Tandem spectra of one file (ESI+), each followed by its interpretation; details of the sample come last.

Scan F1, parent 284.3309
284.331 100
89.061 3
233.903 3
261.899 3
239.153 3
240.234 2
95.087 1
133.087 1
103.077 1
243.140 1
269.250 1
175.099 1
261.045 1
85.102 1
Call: Best ion formula, uncertain: C19H42N+. The call may need more than this one scan. Eluted at 6.5 min.

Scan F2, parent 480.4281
89.060 100
133.086 64
85.102 21 C6H13+
239.149 17 C10H23O6+
463.399 16 C26H55O6+ loss of NH3
177.115 12
87.046 9
464.414 8
97.103 8
465.388 8
83.087 6
283.178 4
111.118 3
85.077 3
Call: Tentatively 2-[2-[2-[2-(2-hexadecoxyethoxy)ethoxy]ethoxy]ethoxy]ethanol, CCCCCCCCCCCCCCCCOCCOCCOCCOCCOCCO or a related isomer (C26H54O6, [M+NH4]+). Eluted at 6.5 min.
Ranked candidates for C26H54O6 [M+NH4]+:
- 2-[2-[2-[2-(2-hexadecoxyethoxy)ethoxy]ethoxy]ethoxy]ethanol, CCCCCCCCCCCCCCCCOCCOCCOCCOCCOCCO 56%
- something else 44%

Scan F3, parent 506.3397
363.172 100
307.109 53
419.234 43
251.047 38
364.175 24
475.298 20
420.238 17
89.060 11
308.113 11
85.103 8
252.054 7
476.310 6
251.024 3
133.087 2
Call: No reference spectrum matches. Ranked ion formulas (unconfirmed): C29H49NO4P+ 0.21. Neutral losses: CH5N to 475.298. Fragments with one fitting formula: 89.060 C4H9O2+. Eluted at 6.5 min.

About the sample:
Organism: Homo sapiens
Mass spectrometer: Q Exactive
Preparation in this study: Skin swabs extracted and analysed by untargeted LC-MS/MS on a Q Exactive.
Material: skin swab
Project: MS Person Group 2
Tags: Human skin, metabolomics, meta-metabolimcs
